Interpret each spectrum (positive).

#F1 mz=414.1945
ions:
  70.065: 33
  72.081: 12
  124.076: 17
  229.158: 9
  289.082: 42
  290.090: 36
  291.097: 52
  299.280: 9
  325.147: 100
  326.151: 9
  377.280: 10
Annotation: By mass alone: 124.076 C7H10NO+, 72.081 C4H10N+, 70.065 C4H8N+. Commonly read as 70.065 (proline immonium), though other structures fit. Formula: undetermined. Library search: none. tR 211 s.

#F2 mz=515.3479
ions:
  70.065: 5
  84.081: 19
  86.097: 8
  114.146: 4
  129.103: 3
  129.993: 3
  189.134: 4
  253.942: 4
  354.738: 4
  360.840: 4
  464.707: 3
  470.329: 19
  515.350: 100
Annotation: By mass alone: 129.103 C6H13N2O+, 86.097 C5H12N+, 84.081 C5H10N+, 70.065 C4H8N+. Commonly read as 86.097 (leucine or isoleucine immonium), 84.081 (lysine or pipecolate immonium), 70.065 (proline immonium), though other structures fit. Formula: undetermined. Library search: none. tR 213 s.

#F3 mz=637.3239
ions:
  52.995: 5
  56.980: 5
  70.065: 9  # C4H8N+
  84.939: 6
  86.096: 14  # C5H12N+
  99.877: 5
  104.887: 6
  164.109: 7
  325.072: 7
  343.166: 43  # C19H23N2O4+
  344.174: 100  # C19H24N2O4+•
  421.684: 7
  505.042: 6
  637.322: 9  # C34H45N4O8+ precursor
Annotation: Best ion formula, uncertain: C34H45N4O8+. Another ion of the same compound would help confirm this. tR 213 s.

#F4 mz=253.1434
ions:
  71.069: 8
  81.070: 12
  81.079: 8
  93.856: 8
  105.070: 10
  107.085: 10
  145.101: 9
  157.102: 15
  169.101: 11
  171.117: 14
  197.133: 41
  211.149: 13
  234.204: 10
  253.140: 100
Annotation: Neutral losses: C6H10O4 to 107.085. By mass alone: 145.101 C11H13+, 107.085 C8H11+, 105.070 C8H9+, 81.070 C6H9+. Formula: undetermined. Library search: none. tR 225 s.

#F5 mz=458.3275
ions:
  72.081: 5  # C4H10N+
  81.070: 6  # C6H9+
  84.081: 9  # C5H10N+
  95.086: 6  # C7H11+
  119.086: 7  # C9H11+
  121.066: 7  # C8H9O+
  121.101: 12  # C9H13+
  135.117: 6  # C10H15+
  167.810: 6
  458.326: 100  # C28H44NO4+ precursor
Annotation: Best ion formula, uncertain: C28H44NO4+. tR 235 s.

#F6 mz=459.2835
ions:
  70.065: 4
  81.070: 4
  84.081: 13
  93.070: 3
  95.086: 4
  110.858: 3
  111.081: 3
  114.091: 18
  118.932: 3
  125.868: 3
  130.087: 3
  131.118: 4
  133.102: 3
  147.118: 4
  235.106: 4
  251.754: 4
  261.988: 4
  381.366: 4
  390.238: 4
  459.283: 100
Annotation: By mass alone: 147.118 C11H15+, 133.102 C10H13+, 130.087 C6H12NO2+, 114.091 C6H12NO+, 111.081 C7H11O+, 95.086 C7H11+, 93.070 C7H9+, 84.081 C5H10N+, 81.070 C6H9+, 70.065 C4H8N+. Commonly read as 84.081 (lysine or pipecolate immonium), 70.065 (proline immonium), though other structures fit. Formula: undetermined. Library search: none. tR 235 s.

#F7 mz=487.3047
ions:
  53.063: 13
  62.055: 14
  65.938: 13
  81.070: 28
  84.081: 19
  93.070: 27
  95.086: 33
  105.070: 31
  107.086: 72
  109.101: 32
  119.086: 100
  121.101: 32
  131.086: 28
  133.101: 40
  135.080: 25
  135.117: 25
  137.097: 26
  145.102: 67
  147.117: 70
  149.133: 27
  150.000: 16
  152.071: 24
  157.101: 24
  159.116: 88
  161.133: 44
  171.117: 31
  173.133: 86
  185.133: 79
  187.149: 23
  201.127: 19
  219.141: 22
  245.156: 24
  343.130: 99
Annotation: By mass alone: 173.133 C13H17+, 171.117 C13H15+, 161.133 C12H17+, 159.116 C12H15+, 157.101 C12H13+, 152.071 C8H10NO2+, 149.133 C11H17+, 147.117 C11H15+, 145.102 C11H13+, 137.097 C9H13O+, 135.117 C10H15+, 133.101 C10H13+, 131.086 C10H11+, 121.101 C9H13+, 119.086 C9H11+, 109.101 C8H13+, 107.086 C8H11+, 105.070 C8H9+, 95.086 C7H11+, 93.070 C7H9+, 84.081 C5H10N+, 81.070 C6H9+. Commonly read as 84.081 (lysine or pipecolate immonium), though other structures fit. Formula: undetermined. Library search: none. tR 238 s.

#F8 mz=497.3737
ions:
  56.008: 4
  58.053: 4
  92.871: 5
  117.068: 4
  126.022: 4
  435.505: 6
  475.455: 5
  480.347: 20  # C31H46NO3+ (loss of NH3)
  497.374: 100  # C31H49N2O3+ precursor
Annotation: Best ion formula, uncertain: C31H49N2O3+. tR 245 s.
Structure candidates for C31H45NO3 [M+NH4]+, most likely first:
CC1(C)CCC2(C(=O)O)CCC3(C)C(=CCC4C5(C)Cc6cnoc6C(C)(C)C5CCC43C)C2C1: 11%
C=C(C)C1CCC2(C(=O)O)CCC3(C)C(CCC4C5(C)Cc6cnoc6C(C)(C)C5CCC43C)C12: 4%
not listed: 85%

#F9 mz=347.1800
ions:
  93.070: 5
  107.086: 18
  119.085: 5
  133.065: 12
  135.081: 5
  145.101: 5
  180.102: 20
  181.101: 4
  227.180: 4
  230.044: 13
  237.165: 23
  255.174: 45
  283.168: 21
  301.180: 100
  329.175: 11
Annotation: By mass alone: 135.081 C9H11O+, 107.086 C8H11+, 93.070 C7H9+. Formula: undetermined. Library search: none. tR 264 s.

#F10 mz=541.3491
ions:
  57.018: 4
  67.055: 27  # C5H7+
  69.070: 5  # C5H9+
  70.065: 82  # C4H8N+
  72.081: 12  # C4H10N+
  78.875: 5
  81.070: 23  # C6H9+
  84.081: 9  # C5H10N+
  109.101: 5  # C8H13+
  123.117: 7  # C9H15+
  150.092: 58  # C9H12NO+
  151.076: 26  # C9H11O2+
  160.149: 6
  162.091: 25  # C10H12NO+
  163.075: 8  # C10H11O2+
  165.092: 7  # C10H13O2+
  175.076: 7  # C11H11O2+
  175.113: 7
  180.102: 13  # C10H14NO2+
  187.932: 6
  216.103: 6
  227.179: 8  # C17H23+
  273.184: 6  # C18H25O2+
  342.243: 7
  344.259: 21  # C22H34NO2+
  361.286: 6  # C22H37N2O2+
  394.385: 5
  439.297: 42  # C27H39N2O3+
  451.295: 22  # C28H39N2O3+ (loss of H10O5)
  457.306: 100  # C27H41N2O4+ (loss of CH8O4)
  458.310: 8
  469.306: 23  # C28H41N2O4+ (loss of H8O4)
  487.314: 44  # C25H45NO8+•
  505.331: 7
  523.339: 26  # C28H47N2O7+ (loss of H2O)
  541.350: 9  # C28H49N2O8+ precursor
Annotation: Best ion formula, uncertain: C28H49N2O8+. tR 267 s.

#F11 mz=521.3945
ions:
  84.081: 100  # C5H10N+
  130.087: 24  # C6H12NO2+
  147.113: 19  # C6H15N2O2+
  159.118: 4
  307.012: 4
  339.270: 6
  378.667: 4
  485.374: 41  # C30H49N2O3+ (loss of 2 H2O)
  503.384: 24  # C30H51N2O4+ (loss of H2O)
  521.399: 32  # C30H53N2O5+ precursor
Annotation: [M+H]+ of C30H52N2O5; probably CC(CCC(=O)NCCCCC(N)C(=O)O)C1CCC2C3CCC4CC(O)CCC4(C)C3CC(O)C12C or a near isomer. tR 274 s.
Structure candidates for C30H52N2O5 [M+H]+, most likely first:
Lys-CDCA, CC(CCC(=O)NC(CCCCN)C(=O)O)C1CCC2C3C(O)CC4CC(O)CCC4(C)C3CCC12C: 5%
CC(CCC(=O)NCCCCC(N)C(=O)O)C1CCC2C3C(O)CC4CC(O)CCC4(C)C3CCC12C (in silico): 4%
CC(CCC(=O)NCCCCC(N)C(=O)O)C1CCC2C3CCC4CC(O)CCC4(C)C3CC(O)C12C: 4%
CC(CCC(=O)NCCCCC(N)C(=O)O)C1CCC2C3CC(O)C4CC(O)CCC4(C)C3CCC12C (in silico): 4%
not listed: 83%

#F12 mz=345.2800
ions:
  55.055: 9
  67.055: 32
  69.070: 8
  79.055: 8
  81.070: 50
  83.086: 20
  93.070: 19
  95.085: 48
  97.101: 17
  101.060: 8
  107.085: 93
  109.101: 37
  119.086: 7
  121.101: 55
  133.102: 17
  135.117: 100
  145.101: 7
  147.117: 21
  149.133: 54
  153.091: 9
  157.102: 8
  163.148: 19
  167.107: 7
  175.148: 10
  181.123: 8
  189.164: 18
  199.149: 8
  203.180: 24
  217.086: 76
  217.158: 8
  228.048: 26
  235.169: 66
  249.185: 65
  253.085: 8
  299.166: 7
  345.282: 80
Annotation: By mass alone: 163.148 C12H19+, 157.102 C12H13+, 153.091 C9H13O2+, 149.133 C11H17+, 147.117 C11H15+, 145.101 C11H13+, 135.117 C10H15+, 133.102 C10H13+, 121.101 C9H13+, 119.086 C9H11+, 109.101 C8H13+, 107.085 C8H11+, 101.060 C5H9O2+, 97.101 C7H13+, 95.085 C7H11+, 93.070 C7H9+, 83.086 C6H11+, 81.070 C6H9+, 79.055 C6H7+, 69.070 C5H9+, 67.055 C5H7+, 55.055 C4H7+. Formula: undetermined. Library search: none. tR 275 s.

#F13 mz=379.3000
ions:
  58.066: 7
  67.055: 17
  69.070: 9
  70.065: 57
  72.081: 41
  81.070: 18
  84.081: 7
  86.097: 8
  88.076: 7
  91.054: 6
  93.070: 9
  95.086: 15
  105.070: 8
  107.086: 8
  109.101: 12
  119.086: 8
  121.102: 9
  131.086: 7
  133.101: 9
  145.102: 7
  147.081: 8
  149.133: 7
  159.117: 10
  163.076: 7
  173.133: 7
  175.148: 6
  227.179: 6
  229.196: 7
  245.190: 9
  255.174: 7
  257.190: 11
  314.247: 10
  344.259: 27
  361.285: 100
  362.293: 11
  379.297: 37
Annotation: By mass alone: 173.133 C13H17+, 159.117 C12H15+, 149.133 C11H17+, 145.102 C11H13+, 133.101 C10H13+, 131.086 C10H11+, 121.102 C9H13+, 119.086 C9H11+, 109.101 C8H13+, 107.086 C8H11+, 105.070 C8H9+, 95.086 C7H11+, 93.070 C7H9+, 91.054 C7H7+, 88.076 C4H10NO+, 86.097 C5H12N+, 84.081 C5H10N+, 81.070 C6H9+, 72.081 C4H10N+, 70.065 C4H8N+, 69.070 C5H9+, 67.055 C5H7+, 58.066 C3H8N+. Commonly read as 70.065 (proline immonium), though other structures fit. Formula: undetermined. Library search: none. tR 280 s.

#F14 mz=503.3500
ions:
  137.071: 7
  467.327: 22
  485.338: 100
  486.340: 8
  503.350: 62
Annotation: Formula: undetermined. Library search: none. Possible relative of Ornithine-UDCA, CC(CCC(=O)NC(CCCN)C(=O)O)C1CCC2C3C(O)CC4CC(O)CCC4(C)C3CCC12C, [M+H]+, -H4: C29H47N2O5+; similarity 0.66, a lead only. tR 284 s.

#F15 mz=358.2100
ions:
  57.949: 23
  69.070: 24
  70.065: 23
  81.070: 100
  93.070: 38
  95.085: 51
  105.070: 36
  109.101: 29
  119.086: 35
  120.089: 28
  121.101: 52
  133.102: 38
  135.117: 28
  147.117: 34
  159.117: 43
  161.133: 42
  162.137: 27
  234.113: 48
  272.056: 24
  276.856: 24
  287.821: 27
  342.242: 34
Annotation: By mass alone: 161.133 C12H17+, 159.117 C12H15+, 147.117 C11H15+, 135.117 C10H15+, 133.102 C10H13+, 121.101 C9H13+, 119.086 C9H11+, 109.101 C8H13+, 105.070 C8H9+, 95.085 C7H11+, 93.070 C7H9+, 81.070 C6H9+, 70.065 C4H8N+, 69.070 C5H9+. Commonly read as 70.065 (proline immonium), though other structures fit. Formula: undetermined. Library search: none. tR 287 s.

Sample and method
Species: Mus musculus
Instrument: Q Exactive
Sample metadata: treatment: heat-killed Mycobacterium vaccae immunization (vs vehicle); strain: C57BL/6N; social defeat: SD; setting: normal light:dark cycle; time: day -1; method: C18 reverse phase, positive mode, Q Exactive; material: feces; latitude and longitude as deposited: 40.10 N, 107.25 W
Study: ONR Primary - Stool
Tags: GNPS, stool, sleep, metabolomics
